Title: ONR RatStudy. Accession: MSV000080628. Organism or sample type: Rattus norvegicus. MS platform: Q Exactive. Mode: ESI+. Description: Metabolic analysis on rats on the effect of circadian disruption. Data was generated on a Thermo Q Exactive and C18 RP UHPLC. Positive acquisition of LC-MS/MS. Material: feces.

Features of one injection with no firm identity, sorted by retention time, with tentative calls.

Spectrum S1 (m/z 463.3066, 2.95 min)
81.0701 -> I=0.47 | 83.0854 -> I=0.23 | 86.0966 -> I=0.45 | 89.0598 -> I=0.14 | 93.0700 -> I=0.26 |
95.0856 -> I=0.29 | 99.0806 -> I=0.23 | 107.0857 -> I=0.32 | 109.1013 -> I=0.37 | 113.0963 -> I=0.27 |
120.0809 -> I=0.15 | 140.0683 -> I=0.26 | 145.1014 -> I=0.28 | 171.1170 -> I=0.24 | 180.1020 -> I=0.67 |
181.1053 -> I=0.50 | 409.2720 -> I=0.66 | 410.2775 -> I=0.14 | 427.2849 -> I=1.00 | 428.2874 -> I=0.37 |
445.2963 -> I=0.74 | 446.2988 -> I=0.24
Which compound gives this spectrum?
Precursor loses H2O to 445.2963, 2 H2O to 427.2849. By mass alone: 171.1170 C13H15+, 145.1014 C11H13+, 120.0809 C8H10N+, 109.1013 C8H13+, 107.0857 C8H11+, 95.0856 C7H11+, 93.0700 C7H9+, 89.0598 C4H9O2+, 86.0966 C5H12N+, 83.0854 C6H11+, 81.0701 C6H9+. Often a marker: 120.0809 (phenylalanine immonium), 86.0966 (leucine or isoleucine immonium); isomers are possible. Formula: undetermined. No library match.

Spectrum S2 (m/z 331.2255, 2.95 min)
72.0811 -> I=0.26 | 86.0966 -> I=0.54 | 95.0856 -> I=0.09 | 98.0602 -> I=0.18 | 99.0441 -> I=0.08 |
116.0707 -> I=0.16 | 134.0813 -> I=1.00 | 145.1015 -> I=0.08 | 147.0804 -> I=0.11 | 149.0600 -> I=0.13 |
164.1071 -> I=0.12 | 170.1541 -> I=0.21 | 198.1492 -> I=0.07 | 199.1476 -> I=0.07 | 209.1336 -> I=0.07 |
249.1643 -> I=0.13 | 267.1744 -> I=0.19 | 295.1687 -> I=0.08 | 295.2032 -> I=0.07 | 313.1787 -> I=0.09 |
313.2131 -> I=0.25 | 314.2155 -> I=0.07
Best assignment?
By mass alone: 145.1015 C11H13+, 116.0707 C5H10NO2+, 95.0856 C7H11+, 86.0966 C5H12N+, 72.0811 C4H10N+. Often a marker: 86.0966 (leucine or isoleucine immonium); isomers are possible. Formula: undetermined. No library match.

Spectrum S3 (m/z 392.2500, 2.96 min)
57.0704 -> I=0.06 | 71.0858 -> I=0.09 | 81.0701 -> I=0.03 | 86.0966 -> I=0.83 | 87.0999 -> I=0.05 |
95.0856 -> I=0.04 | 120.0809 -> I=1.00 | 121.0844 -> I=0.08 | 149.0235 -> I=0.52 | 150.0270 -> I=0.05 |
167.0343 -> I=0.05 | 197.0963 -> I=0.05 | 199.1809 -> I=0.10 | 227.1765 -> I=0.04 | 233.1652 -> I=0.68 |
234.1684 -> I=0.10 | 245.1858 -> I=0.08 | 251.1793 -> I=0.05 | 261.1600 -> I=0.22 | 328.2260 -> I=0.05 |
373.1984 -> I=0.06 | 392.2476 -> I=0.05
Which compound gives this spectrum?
By mass alone: 120.0809 C8H10N+, 86.0966 C5H12N+, 71.0858 C5H11+, 57.0704 C4H9+. Often a marker: 120.0809 (phenylalanine immonium), 86.0966 (leucine or isoleucine immonium); isomers are possible. Formula: undetermined. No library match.

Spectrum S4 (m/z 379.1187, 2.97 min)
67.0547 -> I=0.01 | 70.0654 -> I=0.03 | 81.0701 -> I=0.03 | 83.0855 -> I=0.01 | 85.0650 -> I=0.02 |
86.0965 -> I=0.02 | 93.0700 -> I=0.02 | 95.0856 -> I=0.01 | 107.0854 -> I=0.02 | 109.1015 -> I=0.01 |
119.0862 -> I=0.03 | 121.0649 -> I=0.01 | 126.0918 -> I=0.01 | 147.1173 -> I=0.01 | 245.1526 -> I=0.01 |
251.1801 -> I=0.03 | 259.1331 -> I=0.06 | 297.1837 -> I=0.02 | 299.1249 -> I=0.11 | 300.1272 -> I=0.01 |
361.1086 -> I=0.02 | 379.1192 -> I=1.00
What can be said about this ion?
Precursor loses H2O to 361.1086. By mass alone: 147.1173 C11H15+, 119.0862 C9H11+, 109.1015 C8H13+, 107.0854 C8H11+, 95.0856 C7H11+, 93.0700 C7H9+, 86.0965 C5H12N+, 83.0855 C6H11+, 81.0701 C6H9+, 70.0654 C4H8N+, 67.0547 C5H7+. Often a marker: 86.0965 (leucine or isoleucine immonium), 70.0654 (proline immonium); isomers are possible. Formula: undetermined. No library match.

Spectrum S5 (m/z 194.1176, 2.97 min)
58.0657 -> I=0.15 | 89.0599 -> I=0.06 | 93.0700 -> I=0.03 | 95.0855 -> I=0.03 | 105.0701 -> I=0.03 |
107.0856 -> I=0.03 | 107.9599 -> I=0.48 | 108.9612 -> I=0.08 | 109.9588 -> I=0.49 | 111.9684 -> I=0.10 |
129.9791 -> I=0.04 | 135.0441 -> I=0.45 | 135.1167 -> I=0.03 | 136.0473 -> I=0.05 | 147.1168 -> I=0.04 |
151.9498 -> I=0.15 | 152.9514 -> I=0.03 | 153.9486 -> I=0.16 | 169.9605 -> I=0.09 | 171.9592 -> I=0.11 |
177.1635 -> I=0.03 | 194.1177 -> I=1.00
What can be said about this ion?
Ion C11H16NO2+, likely [M+H]+ of C11H15NO2; structure open.

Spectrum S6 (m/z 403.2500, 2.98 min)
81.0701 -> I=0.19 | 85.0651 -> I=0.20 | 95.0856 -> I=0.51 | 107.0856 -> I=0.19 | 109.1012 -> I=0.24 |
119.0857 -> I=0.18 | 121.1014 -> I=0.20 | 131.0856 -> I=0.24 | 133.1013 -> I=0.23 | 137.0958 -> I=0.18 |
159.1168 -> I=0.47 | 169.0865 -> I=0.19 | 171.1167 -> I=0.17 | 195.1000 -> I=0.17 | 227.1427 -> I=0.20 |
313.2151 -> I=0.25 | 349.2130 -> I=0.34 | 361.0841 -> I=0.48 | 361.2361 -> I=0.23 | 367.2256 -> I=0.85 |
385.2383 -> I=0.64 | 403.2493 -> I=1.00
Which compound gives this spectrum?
Precursor loses H2O to 385.2383. By mass alone: 171.1167 C13H15+, 159.1168 C12H15+, 133.1013 C10H13+, 131.0856 C10H11+, 121.1014 C9H13+, 119.0857 C9H11+, 109.1012 C8H13+, 107.0856 C8H11+, 95.0856 C7H11+, 81.0701 C6H9+. Formula: undetermined. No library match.

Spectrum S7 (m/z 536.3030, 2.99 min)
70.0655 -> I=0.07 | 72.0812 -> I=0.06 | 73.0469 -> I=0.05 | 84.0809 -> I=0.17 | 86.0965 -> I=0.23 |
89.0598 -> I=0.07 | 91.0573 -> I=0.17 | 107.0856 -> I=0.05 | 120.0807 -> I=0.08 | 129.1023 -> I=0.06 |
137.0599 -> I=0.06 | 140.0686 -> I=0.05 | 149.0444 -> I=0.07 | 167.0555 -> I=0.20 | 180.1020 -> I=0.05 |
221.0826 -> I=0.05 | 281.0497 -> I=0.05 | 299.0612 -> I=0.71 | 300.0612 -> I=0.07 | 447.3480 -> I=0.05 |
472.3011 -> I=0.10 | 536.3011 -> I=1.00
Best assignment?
Likely siloxane background ion. (p = 0.95)

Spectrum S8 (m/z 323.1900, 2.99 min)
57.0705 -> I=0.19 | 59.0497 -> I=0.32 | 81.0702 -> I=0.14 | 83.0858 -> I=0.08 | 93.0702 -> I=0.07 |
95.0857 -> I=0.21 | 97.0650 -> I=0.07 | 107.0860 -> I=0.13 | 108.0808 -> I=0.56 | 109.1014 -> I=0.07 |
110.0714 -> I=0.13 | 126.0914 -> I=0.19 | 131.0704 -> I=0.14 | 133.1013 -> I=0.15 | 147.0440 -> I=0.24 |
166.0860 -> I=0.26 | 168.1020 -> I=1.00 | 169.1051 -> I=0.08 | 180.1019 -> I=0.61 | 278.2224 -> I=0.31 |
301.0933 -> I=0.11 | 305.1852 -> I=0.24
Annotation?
By mass alone: 133.1013 C10H13+, 109.1014 C8H13+, 108.0808 C7H10N+, 107.0860 C8H11+, 95.0857 C7H11+, 93.0702 C7H9+, 83.0858 C6H11+, 81.0702 C6H9+, 59.0497 C3H7O+, 57.0705 C4H9+. Formula: undetermined. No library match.
